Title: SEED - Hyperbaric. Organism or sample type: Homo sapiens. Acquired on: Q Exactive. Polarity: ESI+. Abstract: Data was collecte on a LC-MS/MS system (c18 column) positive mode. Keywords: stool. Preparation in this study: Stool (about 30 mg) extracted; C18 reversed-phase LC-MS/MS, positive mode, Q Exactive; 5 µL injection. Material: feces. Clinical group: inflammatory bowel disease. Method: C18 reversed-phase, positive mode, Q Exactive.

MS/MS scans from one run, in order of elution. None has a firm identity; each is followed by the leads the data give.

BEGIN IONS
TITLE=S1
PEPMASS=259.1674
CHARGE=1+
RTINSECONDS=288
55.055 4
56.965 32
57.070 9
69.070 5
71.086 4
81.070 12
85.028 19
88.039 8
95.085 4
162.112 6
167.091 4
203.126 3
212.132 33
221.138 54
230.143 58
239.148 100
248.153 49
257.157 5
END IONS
Small ions: 85.028 C4H5O2+, 81.070 C6H9+, 57.070 C4H9+.

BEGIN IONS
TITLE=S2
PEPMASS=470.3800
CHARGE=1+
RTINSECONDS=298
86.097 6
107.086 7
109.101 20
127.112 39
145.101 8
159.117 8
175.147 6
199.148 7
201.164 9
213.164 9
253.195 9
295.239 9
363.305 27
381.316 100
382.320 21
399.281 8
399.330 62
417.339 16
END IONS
Small ions: 159.117 C12H15+, 145.101 C11H13+, 127.112 C8H15O+, 109.101 C8H13+, 107.086 C8H11+, 86.097 C5H12N+.

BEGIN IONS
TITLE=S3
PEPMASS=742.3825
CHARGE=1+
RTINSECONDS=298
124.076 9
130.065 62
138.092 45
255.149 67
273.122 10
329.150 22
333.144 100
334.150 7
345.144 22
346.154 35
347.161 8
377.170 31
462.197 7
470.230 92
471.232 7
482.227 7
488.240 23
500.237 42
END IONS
Small ions: 138.092 C8H12NO+, 130.065 C9H8N+, 124.076 C7H10NO+.

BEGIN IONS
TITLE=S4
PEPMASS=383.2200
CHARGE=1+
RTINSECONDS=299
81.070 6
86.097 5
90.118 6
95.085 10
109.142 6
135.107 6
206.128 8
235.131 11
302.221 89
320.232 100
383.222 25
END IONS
Small ions: 95.085 C7H11+, 81.070 C6H9+.

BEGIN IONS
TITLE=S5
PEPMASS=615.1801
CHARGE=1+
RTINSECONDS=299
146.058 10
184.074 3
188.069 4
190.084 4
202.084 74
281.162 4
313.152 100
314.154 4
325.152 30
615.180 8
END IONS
Ranked ion formulas (unconfirmed): C28H36N2NaO8S2+ 0.35; C27H32N2NaO13+ 0.15.

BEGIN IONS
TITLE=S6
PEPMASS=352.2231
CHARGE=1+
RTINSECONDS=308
72.081 5 C4H10N+
77.056 3
80.948 8
86.097 20 C5H12N+
90.977 18
139.087 27 C7H11N2O+
193.134 100 C11H17N2O+
195.834 5
207.150 41 C12H19N2O+
208.152 6
221.129 90 C12H17N2O2+
235.144 48 C13H19N2O2+
250.277 4
272.199 6
300.322 4
301.227 5
319.238 5
352.223 72 precursor
END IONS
Best ion formula, uncertain: C18H30N3O4+. Class: Carboxylic acids and derivatives.

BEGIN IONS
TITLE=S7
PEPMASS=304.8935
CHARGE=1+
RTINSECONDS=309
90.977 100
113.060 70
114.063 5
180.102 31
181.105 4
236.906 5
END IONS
Reads as inorganic or metal-containing ion.

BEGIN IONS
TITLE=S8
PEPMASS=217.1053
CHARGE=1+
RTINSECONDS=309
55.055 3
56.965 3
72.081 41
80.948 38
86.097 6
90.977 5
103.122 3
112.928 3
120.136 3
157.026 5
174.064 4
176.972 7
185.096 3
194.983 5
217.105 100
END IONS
Small ions: 86.097 C5H12N+, 72.081 C4H10N+, 55.055 C4H7+.

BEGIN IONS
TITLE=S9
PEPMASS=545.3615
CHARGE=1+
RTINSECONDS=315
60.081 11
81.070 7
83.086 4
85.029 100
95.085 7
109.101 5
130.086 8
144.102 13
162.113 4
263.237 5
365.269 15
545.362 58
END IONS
Ranked ion formulas (unconfirmed): C28H53N2O6S+ 0.55. If C28H53N2O6S+: peaks explained: 365.269 C22H37O4+, 263.237 C18H31O+, 162.113 C7H16NO3+, 144.102 C7H14NO2+, 130.086 C6H12NO2+, 109.101 C8H13+, 95.085 C7H11+, 85.029 C4H5O2+, 81.070 C6H9+, 60.081 C3H10N+.

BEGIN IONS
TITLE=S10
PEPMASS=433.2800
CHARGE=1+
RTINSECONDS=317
107.086 3
119.085 16 C9H11+
135.080 4
137.046 100 C5H5N4O+
415.270 29 C23H35N4O3+ (H2O lost)
433.278 7 precursor
END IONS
Best ion formula, uncertain: C23H37N4O4+.

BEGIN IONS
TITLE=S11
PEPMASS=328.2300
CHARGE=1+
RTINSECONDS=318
67.055 72 C5H7+
69.070 47 C5H9+
79.054 54 C6H7+
81.070 98 C6H9+
87.026 48 C4H7S+
93.070 49 C7H9+
95.086 73 C7H11+
97.101 35 C7H13+
107.085 51 C8H11+
109.101 56 C8H13+
121.101 49 C9H13+
127.021 36 C6H7OS+
141.037 44 C7H9OS+
157.105 50 C9H17S+
191.180 44 C14H23+
251.182 39
310.238 49
311.203 100 C18H31O2S+ (NH3 lost)
END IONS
Best ion formula, uncertain: C18H34NO2S+.

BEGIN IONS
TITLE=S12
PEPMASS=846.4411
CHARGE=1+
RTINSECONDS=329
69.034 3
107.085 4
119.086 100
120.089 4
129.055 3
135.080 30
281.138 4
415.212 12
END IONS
Small ions: 135.080 C9H11O+, 119.086 C9H11+.

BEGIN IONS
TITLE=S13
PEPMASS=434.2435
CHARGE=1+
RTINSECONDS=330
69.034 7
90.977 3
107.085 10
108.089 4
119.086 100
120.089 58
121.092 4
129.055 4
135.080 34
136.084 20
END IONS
Ranked ion formulas (unconfirmed): C26H32N3O3+ 0.80. If right, neutral C26H31N3O3, [M+H]+. If C26H32N3O3+: peaks explained: 135.080 C9H11O+, 129.055 C6H9O3+, 119.086 C9H11+, 107.085 C8H11+, 69.034 C4H5O+.

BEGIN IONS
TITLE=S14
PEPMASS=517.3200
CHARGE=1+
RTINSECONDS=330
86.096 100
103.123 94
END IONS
Small ions: 103.123 C5H15N2+, 86.096 C5H12N+.

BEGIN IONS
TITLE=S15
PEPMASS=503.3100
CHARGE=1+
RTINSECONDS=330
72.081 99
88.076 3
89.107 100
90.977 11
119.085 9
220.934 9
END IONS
Small ions: 119.085 C9H11+, 89.107 C4H13N2+, 72.081 C4H10N+. Ranked ion formulas (unconfirmed): C28H43N2O6+ 0.09.

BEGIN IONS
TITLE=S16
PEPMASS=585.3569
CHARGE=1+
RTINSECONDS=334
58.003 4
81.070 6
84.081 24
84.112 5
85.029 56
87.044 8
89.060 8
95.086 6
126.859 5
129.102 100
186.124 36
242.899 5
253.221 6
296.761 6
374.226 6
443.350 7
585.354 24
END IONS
Small ions: 129.102 C6H13N2O+, 95.086 C7H11+, 89.060 C4H9O2+, 87.044 C4H7O2+, 85.029 C4H5O2+, 84.081 C5H10N+, 81.070 C6H9+.

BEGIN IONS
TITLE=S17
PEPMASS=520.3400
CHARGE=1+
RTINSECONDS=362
86.096 20 C5H12N+
104.107 94 C5H14NO+
184.073 100 C5H15NO4P+
422.151 7
END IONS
Likely formula C26H50NO7P ([M+H]+, ion C26H51NO7P+). Class: Glycerophospholipids.

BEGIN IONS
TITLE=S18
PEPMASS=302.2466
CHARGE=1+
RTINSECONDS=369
90.977 42
91.054 46 C7H7+
105.070 46 C8H9+
117.070 15 C9H9+
124.076 10 C7H10NO+
129.070 14 C10H9+
131.086 25 C10H11+
173.133 10 C13H17+
175.148 10 C13H19+
180.102 54
183.117 42
187.147 20 C14H19+
197.133 29
201.164 31 C15H21+
225.163 15 C17H21+ (C3H11NO lost)
267.211 100 C20H27+ (H2O + NH3 lost)
285.219 63
302.247 31 precursor
END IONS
Best ion formula, uncertain: C20H32NO+.

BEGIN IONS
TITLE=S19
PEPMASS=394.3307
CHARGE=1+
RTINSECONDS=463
67.055 5 C5H7+
81.070 6 C6H9+
86.096 100 C5H12N+
90.977 11
115.901 5
132.102 61 C6H14NO2+
257.223 7
268.928 6
END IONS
Likely the lipid FA 18:2 amide of leucine (C24H43NO3, [M+H]+).

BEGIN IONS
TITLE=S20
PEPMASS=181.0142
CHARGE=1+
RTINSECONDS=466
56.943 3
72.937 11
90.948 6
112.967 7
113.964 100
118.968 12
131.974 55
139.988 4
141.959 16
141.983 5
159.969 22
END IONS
Reads as inorganic or metal-containing ion.

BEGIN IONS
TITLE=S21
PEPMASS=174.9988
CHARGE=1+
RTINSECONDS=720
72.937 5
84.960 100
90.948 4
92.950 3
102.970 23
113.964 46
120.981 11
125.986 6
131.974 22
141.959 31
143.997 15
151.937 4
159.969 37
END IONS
Reads as inorganic or metal-containing ion.

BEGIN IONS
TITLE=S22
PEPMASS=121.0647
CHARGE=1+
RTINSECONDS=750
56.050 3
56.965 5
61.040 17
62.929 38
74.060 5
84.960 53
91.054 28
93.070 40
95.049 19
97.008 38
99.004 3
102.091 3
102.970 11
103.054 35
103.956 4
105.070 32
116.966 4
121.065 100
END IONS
The ion is C8H9O+.
